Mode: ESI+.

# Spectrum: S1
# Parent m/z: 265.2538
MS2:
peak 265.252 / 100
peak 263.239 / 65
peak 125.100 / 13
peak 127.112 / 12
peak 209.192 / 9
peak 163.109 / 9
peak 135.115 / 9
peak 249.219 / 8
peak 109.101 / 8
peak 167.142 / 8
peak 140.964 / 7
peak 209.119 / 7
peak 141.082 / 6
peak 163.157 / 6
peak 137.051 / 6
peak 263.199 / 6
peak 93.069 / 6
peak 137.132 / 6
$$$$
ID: Best ion formula, uncertain: C18H33O+. This scan alone may not settle the call. tR 571 s.

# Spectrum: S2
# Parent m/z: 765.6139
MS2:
peak 184.074 / 100 C5H15NO4P+
peak 168.077 / 51 C5H15NO3P+
peak 765.614 / 40 C41H86N2O8P+ (precursor)
peak 763.629 / 37
peak 185.079 / 19
peak 427.249 / 18 C19H40O8P+
peak 168.114 / 12
peak 169.054 / 9
peak 337.103 / 8
peak 162.999 / 7
peak 363.311 / 7 C20H43O5+
peak 526.911 / 7
peak 136.114 / 7
peak 204.088 / 7 C8H14NO5+
peak 248.250 / 7
peak 738.556 / 7
peak 762.969 / 7
peak 762.591 / 6
$$$$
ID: A weak lead: PC 33:0, C41H82NO8P, [M+NH4]+. tR 541 s.

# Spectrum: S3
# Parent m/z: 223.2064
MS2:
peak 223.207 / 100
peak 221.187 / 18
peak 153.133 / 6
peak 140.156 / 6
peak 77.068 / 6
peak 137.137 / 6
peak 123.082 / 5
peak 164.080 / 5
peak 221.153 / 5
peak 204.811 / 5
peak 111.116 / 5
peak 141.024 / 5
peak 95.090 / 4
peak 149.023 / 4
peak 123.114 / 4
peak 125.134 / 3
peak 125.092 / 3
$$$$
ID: Best ion formula, uncertain: C15H27O+. This scan alone may not settle the call. tR 554 s.

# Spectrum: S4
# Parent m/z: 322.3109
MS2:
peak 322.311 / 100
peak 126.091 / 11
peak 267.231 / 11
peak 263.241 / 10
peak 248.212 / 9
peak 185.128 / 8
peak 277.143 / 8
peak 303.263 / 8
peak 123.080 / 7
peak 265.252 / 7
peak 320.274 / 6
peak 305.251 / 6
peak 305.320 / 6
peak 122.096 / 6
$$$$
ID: Best ion formula, uncertain: C21H40NO+. This scan alone may not settle the call. tR 573 s.

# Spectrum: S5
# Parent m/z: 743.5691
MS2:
peak 184.073 / 100 C5H15NO4P+
peak 743.573 / 43 C41H80N2O7P+ (precursor)
peak 431.293 / 8 C23H44O5P+
peak 185.074 / 8
peak 337.099 / 8
peak 430.302 / 7
peak 402.290 / 5
peak 521.319 / 5
peak 558.489 / 5 C36H64NO3+
peak 575.471 / 5
peak 229.166 / 5
peak 453.218 / 5
peak 463.284 / 5 C23H44O7P+
peak 740.553 / 5
peak 151.149 / 5 C11H19+
peak 333.195 / 5
peak 413.294 / 5
peak 124.997 / 5 C4HN2O3+
$$$$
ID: Probably SM 36:3;O3, C41H79N2O7P, as [M+H]+. tR 575 s.

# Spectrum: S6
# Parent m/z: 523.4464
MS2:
peak 273.220 / 100
peak 274.223 / 24
peak 271.203 / 15 C17H28NaO+
peak 291.228 / 9 C17H32NaO2+
peak 289.219 / 7 C19H29O2+
peak 272.205 / 6
peak 251.237 / 5
peak 285.218 / 4 C18H30NaO+
peak 521.378 / 4
peak 521.310 / 4
peak 277.137 / 3
peak 191.071 / 3
peak 286.207 / 3
$$$$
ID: Best ion formula, uncertain: C34H60NaO2+. tR 553 s.

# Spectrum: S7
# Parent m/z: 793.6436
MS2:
peak 184.075 / 100
peak 793.641 / 24 C43H90N2O8P+ (precursor)
peak 185.078 / 11
peak 125.001 / 7 C2H6O4P+
peak 168.077 / 7
peak 790.646 / 4
peak 739.444 / 4
peak 791.654 / 4
peak 611.532 / 4
peak 333.167 / 4
peak 605.580 / 4
peak 400.286 / 3
$$$$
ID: Best ion formula, uncertain: C43H90N2O8P+. tR 573 s.

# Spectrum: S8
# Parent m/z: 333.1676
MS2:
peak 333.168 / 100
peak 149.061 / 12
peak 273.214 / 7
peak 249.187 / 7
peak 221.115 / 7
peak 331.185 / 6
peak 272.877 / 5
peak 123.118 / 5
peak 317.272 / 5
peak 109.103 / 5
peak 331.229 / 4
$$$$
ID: Best ion formula, uncertain: C17H26NaO5+. tR 579 s.

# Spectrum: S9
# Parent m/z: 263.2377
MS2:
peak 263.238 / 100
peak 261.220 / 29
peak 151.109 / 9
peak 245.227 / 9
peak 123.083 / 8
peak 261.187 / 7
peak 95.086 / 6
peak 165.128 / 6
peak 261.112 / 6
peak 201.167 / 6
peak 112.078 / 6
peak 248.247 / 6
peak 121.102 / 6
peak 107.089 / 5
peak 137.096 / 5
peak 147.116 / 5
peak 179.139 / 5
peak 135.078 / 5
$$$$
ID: Best ion formula, uncertain: C18H31O+. tR 552 s.

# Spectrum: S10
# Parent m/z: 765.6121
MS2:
peak 184.074 / 100 C5H15NO4P+
peak 168.079 / 33 C5H15NO3P+
peak 765.610 / 31 C41H86N2O8P+ (precursor)
peak 763.628 / 20
peak 185.078 / 9
peak 762.553 / 5
peak 150.069 / 4
peak 169.083 / 4
peak 750.532 / 4
peak 489.098 / 4
peak 455.278 / 4
peak 763.530 / 3
peak 455.341 / 3
peak 578.560 / 3
peak 508.467 / 3
peak 729.865 / 3
$$$$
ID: A weak lead: PC 33:0, C41H82NO8P, [M+NH4]+. tR 571 s.

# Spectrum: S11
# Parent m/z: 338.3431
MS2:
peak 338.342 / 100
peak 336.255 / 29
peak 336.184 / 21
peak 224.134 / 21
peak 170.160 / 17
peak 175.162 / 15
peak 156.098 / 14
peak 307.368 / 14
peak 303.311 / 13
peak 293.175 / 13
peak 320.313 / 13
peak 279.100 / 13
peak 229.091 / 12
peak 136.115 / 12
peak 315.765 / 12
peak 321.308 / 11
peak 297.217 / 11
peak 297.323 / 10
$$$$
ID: Ion formula C22H44NO+; adduct and structure open. This scan alone may not settle the call. tR 545 s.

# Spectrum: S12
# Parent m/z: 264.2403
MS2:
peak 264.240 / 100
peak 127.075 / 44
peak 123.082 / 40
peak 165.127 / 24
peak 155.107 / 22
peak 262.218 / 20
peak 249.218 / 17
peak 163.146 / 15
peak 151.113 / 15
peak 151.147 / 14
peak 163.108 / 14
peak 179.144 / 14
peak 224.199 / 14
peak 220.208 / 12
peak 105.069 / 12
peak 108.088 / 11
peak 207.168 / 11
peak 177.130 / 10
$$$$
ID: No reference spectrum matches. No confident formula. tR 557 s.

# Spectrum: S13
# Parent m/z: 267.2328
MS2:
peak 267.233 / 100 C17H31O2+ (precursor)
peak 127.075 / 98 C7H11O2+
peak 183.137 / 33 C11H19O2+ (loss of C6H12)
peak 265.252 / 25
peak 155.105 / 21
peak 265.216 / 20
peak 209.151 / 17
peak 224.241 / 14
peak 265.177 / 11
peak 165.123 / 11
peak 128.078 / 10
peak 135.116 / 9 C10H15+
peak 157.159 / 9 C10H21O+
peak 136.112 / 9
peak 110.103 / 9
peak 157.109 / 9
peak 207.177 / 9
peak 249.222 / 8 C17H29O+ (loss of H2O)
$$$$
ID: Best ion formula, uncertain: C17H31O2+. tR 558 s.
Chance of each structure for C17H30O2 [M+H]+: 0.14 CCCCCCC1(C)CCC2C(C)CC(=O)OC2C1; 0.86 none of these

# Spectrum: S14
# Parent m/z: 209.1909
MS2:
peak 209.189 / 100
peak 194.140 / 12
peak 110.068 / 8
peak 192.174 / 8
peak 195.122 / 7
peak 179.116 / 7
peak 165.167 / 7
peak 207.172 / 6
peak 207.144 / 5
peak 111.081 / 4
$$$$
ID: Best ion formula, uncertain: C14H25O+. May be an in-source fragment. tR 569 s.

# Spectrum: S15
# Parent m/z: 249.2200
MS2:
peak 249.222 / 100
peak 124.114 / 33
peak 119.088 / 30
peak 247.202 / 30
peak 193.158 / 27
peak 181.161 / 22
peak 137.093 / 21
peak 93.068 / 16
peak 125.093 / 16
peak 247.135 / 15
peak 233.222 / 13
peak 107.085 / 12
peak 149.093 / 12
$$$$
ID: Best ion formula, uncertain: C15H30NaO+. Another ion of the same compound would help confirm this. tR 585 s.

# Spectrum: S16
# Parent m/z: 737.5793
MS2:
peak 184.073 / 100 C5H15NO4P+
peak 737.575 / 33 C39H82N2O8P+ (precursor)
peak 125.003 / 6
peak 427.241 / 6
peak 325.269 / 6
peak 185.080 / 5 C9H13O4+
peak 735.609 / 4
peak 735.535 / 4
peak 109.102 / 3
peak 204.173 / 3
peak 439.167 / 3
peak 381.295 / 3
peak 185.136 / 3
peak 337.095 / 3
peak 734.480 / 3
$$$$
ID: Best ion formula, uncertain: C39H82N2O8P+. tR 561 s.

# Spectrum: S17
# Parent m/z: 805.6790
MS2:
peak 184.073 / 100 C5H15NO4P+
peak 168.079 / 41 C5H15NO3P+
peak 805.675 / 24 C45H94N2O7P+ (precursor)
peak 378.344 / 16
peak 455.317 / 9 C22H48O7P+
peak 803.617 / 8
peak 446.256 / 8
peak 291.037 / 7
peak 312.263 / 7
peak 379.334 / 7
peak 213.136 / 7 C7H22N2O3P+
peak 301.139 / 7
peak 791.561 / 6
peak 378.316 / 6
peak 185.078 / 6
peak 469.302 / 6 C21H46N2O7P+
peak 169.083 / 5
peak 495.069 / 5
$$$$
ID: Probably PC O-37:1, C45H90NO7P, as [M+NH4]+. tR 547 s.

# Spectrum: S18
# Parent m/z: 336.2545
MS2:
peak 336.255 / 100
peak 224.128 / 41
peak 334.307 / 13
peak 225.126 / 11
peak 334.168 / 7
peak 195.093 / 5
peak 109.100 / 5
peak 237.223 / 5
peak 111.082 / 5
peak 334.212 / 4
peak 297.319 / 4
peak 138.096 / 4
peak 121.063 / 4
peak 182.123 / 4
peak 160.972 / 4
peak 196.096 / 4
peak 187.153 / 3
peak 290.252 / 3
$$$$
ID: Ion C20H34NO3+, likely [M+H]+ of C20H33NO3; structure open. tR 541 s.

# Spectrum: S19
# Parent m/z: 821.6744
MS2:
peak 184.073 / 100 C5H15NO4P+
peak 821.675 / 36 C45H94N2O8P+ (precursor)
peak 282.276 / 7
peak 124.999 / 7
peak 186.081 / 6
peak 656.617 / 6
peak 185.075 / 5
peak 274.252 / 5 C19H32N+
peak 168.075 / 5
peak 274.965 / 5
peak 329.178 / 5
peak 203.049 / 5
peak 819.584 / 4
peak 464.291 / 4
peak 819.674 / 4
peak 65.071 / 4
peak 156.031 / 4
peak 88.111 / 4
$$$$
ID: Ion C45H94N2O8P+, likely [M+NH4]+ of C45H90NO8P; structure open. tR 574 s.

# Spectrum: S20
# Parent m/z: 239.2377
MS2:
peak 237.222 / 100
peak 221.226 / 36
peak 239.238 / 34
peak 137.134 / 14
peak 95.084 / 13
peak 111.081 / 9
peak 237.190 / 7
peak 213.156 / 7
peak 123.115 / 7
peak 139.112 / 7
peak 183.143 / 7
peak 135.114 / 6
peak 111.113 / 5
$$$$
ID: Ion C16H31O+, likely [M+H]+ of C16H30O; structure open. tR 582 s.

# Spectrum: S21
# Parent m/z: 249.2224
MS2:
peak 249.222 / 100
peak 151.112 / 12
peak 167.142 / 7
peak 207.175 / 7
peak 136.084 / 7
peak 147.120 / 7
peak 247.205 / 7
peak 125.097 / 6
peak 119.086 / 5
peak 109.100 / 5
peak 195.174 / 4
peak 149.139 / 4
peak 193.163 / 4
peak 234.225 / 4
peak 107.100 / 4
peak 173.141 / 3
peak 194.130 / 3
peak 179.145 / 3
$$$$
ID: Best ion formula, uncertain: C17H29O+. tR 541 s.

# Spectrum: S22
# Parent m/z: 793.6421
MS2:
peak 184.074 / 100 C5H15NO4P+
peak 793.636 / 21 C43H90N2O8P+ (precursor)
peak 185.079 / 16
peak 481.298 / 10
peak 790.576 / 9
peak 791.688 / 8
peak 497.304 / 6
peak 298.122 / 6
peak 74.892 / 5
peak 222.083 / 5
peak 436.782 / 5
peak 283.203 / 5
peak 791.529 / 5
peak 125.005 / 5
peak 485.302 / 5 C21H46N2O8P+
peak 451.393 / 5 C25H56O4P+
peak 186.073 / 4
peak 338.108 / 4
$$$$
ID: Ion C43H90N2O8P+, likely [M+NH4]+ of C43H86NO8P; structure open. tR 544 s.

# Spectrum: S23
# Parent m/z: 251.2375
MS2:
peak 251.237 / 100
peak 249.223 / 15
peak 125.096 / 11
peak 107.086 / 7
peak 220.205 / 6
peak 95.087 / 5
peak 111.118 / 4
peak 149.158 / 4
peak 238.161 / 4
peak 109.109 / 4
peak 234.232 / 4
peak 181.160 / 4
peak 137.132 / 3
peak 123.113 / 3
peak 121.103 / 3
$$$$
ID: Best ion formula, uncertain: C17H31O+. tR 588 s.

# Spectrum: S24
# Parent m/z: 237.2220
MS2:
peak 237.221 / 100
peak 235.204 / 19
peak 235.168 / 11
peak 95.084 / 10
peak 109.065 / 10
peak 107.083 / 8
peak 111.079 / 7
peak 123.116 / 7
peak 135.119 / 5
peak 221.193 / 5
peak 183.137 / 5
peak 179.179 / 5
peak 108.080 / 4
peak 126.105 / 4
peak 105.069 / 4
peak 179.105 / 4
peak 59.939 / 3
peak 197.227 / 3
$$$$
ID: Best ion formula, uncertain: C16H29O+. tR 572 s.

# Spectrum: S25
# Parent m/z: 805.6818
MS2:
peak 184.073 / 100 C5H15NO4P+
peak 168.080 / 45
peak 805.675 / 27 C45H94N2O7P+ (precursor)
peak 150.070 / 9
peak 804.000 / 8
peak 803.515 / 8
peak 169.083 / 7
peak 185.078 / 7
peak 641.625 / 6
peak 786.528 / 6
peak 258.119 / 5
peak 417.160 / 5
peak 126.063 / 5
peak 801.490 / 5
peak 803.560 / 5
peak 379.324 / 5
peak 665.920 / 5
peak 119.038 / 5
$$$$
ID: Best ion formula, uncertain: C45H94N2O7P+. This scan alone may not settle the call. tR 580 s.

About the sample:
Sample origin: Tunicata
Mass spectrometer: Bruker Maxis qTOF
Study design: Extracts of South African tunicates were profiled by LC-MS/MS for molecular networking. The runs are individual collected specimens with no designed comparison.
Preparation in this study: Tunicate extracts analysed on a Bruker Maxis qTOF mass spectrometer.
Method: Bruker Maxis qTOF
Material: tunicate extract
Setting: South Africa marine collection
Study: South African Tunicate Collection
Keywords: Tunicates
Accession: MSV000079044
